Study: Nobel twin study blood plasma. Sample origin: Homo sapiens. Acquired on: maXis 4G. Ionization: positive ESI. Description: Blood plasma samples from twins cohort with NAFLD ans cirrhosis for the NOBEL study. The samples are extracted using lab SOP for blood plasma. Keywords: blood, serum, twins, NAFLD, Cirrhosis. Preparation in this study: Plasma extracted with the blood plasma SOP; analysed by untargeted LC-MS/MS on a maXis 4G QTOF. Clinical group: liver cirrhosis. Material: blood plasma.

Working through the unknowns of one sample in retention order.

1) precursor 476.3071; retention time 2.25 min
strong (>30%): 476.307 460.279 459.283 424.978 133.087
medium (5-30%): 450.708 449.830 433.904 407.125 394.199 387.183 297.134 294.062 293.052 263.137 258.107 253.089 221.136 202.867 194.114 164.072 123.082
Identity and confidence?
Tentative composition C20H46NO11+. This scan alone may not settle the call. Some main peaks are unassigned, so the spectrum may be mixed.

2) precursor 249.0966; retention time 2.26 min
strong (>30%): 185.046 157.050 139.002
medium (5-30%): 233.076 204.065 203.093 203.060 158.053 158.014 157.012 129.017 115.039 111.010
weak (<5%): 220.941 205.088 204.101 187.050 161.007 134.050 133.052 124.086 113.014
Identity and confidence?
Fragments with one fitting formula: 115.039 C5H7O3+.

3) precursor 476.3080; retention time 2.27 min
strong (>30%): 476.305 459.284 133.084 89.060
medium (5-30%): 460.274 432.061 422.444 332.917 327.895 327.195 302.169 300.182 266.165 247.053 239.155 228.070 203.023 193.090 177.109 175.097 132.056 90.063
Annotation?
Tentative composition C20H46NO11+. This scan alone may not settle the call.

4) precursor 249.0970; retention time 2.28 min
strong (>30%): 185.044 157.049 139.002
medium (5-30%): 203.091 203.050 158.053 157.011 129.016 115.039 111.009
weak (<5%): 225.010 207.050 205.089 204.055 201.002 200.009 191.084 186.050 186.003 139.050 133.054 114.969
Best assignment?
Precursor loses CH2O2 to 203.091. Fragments with one fitting formula: 115.039 C5H7O3+.

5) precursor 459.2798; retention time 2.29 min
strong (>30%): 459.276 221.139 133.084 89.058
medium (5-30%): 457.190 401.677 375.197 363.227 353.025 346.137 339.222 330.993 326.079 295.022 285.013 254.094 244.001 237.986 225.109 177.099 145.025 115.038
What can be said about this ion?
Tentative composition C20H43O11+. This scan alone may not settle the call. Some main peaks are unassigned, so the spectrum may be mixed.

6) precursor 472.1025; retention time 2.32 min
strong (>30%): 296.069 [C12H14N3O4S+ (C6H8O6 lost)]
medium (5-30%): 313.059 [C10H17O9S+ (C8H5N3O lost)] 298.073 297.073 283.006 268.171 265.166 255.099 213.006 [C5H9O7S+] 198.026 [C7H6N2O5+•] 188.081 [C10H10N3O+] 186.927 183.004 169.079 [C8H13N2S+] 162.067 136.073 134.089 134.059 [C8H8NO+] 133.083 122.072 [C8H10O+•] 110.069 86.098
Annotation?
Likely formula C18H21N3O10S ([M+H]+, ion C18H22N3O10S+). This scan alone may not settle the call.
Structure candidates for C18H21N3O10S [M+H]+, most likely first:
  CC(=O)Nc1ccc(S(=O)(=O)N(c2cc(C)on2)C2OC(C(=O)O)C(O)C(O)C2O)cc1 (in silico), p=0.15
  CC(=O)Nc1ccc(S(=O)(=O)Nc2cc(CC3OC(C(=O)O)C(O)C(O)C3O)on2)cc1 (in silico), p=0.03
  not listed, p=0.82

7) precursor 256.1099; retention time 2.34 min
strong (>30%): 238.099 [C13H17ClNO+ (H2O lost)] 167.050
medium (5-30%): 240.099 239.101 197.080 195.136 [C12H19O2+ (CClN lost)] 185.093 179.103 169.043 166.988 143.096 139.031 [C8H8Cl+ (C5H11NO2 lost)] 131.069 89.104 85.102 84.960
weak (<5%): 235.995 210.000 157.003 [C7H6ClO2+ (C6H13N lost)] 151.005 141.976 135.119
What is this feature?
[M+H]+ of C13H18ClNO2; best candidate, uncertain: Radafaxine, CC1NC(C)(C)COC1(O)c1cccc(Cl)c1.
Structure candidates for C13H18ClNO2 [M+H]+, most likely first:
  Radafaxine, CC1NC(C)(C)COC1(O)c1cccc(Cl)c1, p=0.58
  hydroxybupropion, CC(NC(C)(C)CO)C(=O)c1cccc(Cl)c1, p=0.25
  2-(4-chlorophenyl)-3,5,5-trimethylmorpholin-2-ol, CC1NC(C)(C)COC1(O)c1ccc(Cl)cc1, p=0.03
  not listed, p=0.14

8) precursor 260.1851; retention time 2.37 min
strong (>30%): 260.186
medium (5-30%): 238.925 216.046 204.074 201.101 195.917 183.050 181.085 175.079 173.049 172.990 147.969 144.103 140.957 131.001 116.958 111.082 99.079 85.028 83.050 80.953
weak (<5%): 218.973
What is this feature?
Tentative composition C13H26NO4+.

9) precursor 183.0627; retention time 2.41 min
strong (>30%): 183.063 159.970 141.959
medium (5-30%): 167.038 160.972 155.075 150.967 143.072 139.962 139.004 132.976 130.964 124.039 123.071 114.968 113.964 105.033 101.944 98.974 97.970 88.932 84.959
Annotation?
Reads as inorganic or metal-containing ion. This scan alone may not settle the call.

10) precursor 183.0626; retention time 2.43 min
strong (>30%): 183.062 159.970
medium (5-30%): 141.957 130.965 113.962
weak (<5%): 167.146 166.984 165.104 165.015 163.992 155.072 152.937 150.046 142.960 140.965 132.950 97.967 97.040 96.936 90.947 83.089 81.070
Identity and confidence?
Reads as inorganic or metal-containing ion. This scan alone may not settle the call.

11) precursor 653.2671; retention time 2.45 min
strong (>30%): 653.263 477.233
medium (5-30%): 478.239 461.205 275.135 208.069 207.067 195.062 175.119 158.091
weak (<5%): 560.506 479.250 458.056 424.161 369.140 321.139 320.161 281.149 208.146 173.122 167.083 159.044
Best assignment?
Precursor loses C6H8O6 to 477.233. Fragments with one fitting formula: 158.091 C6H12N3O2+.

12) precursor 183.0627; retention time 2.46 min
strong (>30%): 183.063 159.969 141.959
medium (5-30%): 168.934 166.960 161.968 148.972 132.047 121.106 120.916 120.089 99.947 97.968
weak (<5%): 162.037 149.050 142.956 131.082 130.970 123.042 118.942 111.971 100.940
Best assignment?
Reads as inorganic or metal-containing ion. This scan alone may not settle the call.

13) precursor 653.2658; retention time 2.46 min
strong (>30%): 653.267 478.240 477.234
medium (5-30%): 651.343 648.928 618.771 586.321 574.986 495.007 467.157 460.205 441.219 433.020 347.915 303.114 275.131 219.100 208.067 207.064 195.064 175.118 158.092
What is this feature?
Precursor loses C6H8O6 to 477.234. Fragments with one fitting formula: 158.092 C6H12N3O2+.

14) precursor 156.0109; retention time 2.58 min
strong (>30%): 156.012 [precursor] 113.963 [C3NO2S+ (C3H6 lost)] 108.043 [C6H6NO+ (OS lost)]
medium (5-30%): 131.975 129.030 110.059 109.088 109.047 97.069 92.050 78.033 [C5H4N+ (CH2O2S lost)]
weak (<5%): 142.951 133.017 125.006 96.936 95.082 80.012 76.016
What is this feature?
[M+H-H2O]+ of C6H7NO3S; best candidate, uncertain: Sulfanilic acid, Nc1ccc(S(=O)(=O)O)cc1.
Structure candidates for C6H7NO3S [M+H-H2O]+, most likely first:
  Sulfanilic acid, Nc1ccc(S(=O)(=O)O)cc1, p=0.68
  Aniline-2-sulfonic acid, Nc1ccccc1S(=O)(=O)O, p=0.03
  not listed, p=0.29

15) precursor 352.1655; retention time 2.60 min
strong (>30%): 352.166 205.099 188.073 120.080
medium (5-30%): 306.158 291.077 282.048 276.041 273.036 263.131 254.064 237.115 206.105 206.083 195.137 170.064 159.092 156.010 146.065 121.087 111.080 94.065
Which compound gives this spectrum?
The ion is C20H22N3O3+.

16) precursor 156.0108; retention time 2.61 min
strong (>30%): 156.011 [precursor] 113.963 108.044 [C6H6NO+ (OS lost)]
medium (5-30%): 141.026 138.005 131.974 130.066 113.937 101.058 100.102 96.045 [C5H6NO+ (COS lost)] 95.035 92.048 91.049 83.006 80.049 [C5H6N+ (CO2S lost)] 78.034 [C5H4N+ (CH2O2S lost)]
weak (<5%): 97.064
What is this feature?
[M+H-H2O]+ of C6H7NO3S; best candidate, uncertain: Sulfanilic acid, Nc1ccc(S(=O)(=O)O)cc1. This scan alone may not settle the call.
Structure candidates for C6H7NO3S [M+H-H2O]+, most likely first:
  Sulfanilic acid, Nc1ccc(S(=O)(=O)O)cc1, p=0.67
  Aniline-2-sulfonic acid, Nc1ccccc1S(=O)(=O)O, p=0.03
  not listed, p=0.30

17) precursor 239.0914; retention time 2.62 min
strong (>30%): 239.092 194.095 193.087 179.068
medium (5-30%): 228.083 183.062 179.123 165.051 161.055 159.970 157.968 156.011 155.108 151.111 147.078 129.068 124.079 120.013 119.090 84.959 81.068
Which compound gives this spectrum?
Tentative composition C12H15O5+. Some main peaks are unassigned, so the spectrum may be mixed.

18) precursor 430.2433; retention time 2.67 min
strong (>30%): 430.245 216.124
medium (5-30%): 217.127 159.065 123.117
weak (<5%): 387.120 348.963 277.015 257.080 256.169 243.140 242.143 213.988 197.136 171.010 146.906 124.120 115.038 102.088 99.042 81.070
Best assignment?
Fragments with one fitting formula: 159.065 C7H11O4+, 123.117 C9H15+.

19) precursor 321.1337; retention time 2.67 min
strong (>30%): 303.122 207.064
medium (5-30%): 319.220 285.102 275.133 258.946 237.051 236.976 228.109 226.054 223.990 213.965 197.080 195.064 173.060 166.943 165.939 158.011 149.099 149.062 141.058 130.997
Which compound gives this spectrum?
[M+H]+ of C17H20O6; best candidate, uncertain: mycophenolic acid, COc1c(C)c2c(c(O)c1CC=C(C)CCC(=O)O)C(=O)OC2.

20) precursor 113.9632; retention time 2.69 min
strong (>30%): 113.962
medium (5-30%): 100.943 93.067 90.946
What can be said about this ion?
Reads as iron adduct ion (FeC2H4NO+). This scan alone may not settle the call.

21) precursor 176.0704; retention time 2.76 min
strong (>30%): 176.072 [precursor] 130.065 [C9H8N+ (CH2O2 lost)]
medium (5-30%): 131.070
What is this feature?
Likely formula C10H9NO2 ([M+H]+, ion C10H10NO2+).

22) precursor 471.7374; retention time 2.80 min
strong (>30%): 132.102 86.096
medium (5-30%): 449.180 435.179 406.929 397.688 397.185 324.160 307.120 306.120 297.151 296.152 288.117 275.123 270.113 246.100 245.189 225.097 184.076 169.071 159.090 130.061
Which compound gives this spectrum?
Fragments with one fitting formula: 169.071 C6H9N4O2+, 159.090 C10H11N2+, 132.102 C6H14NO2+, 86.096 C5H12N+.
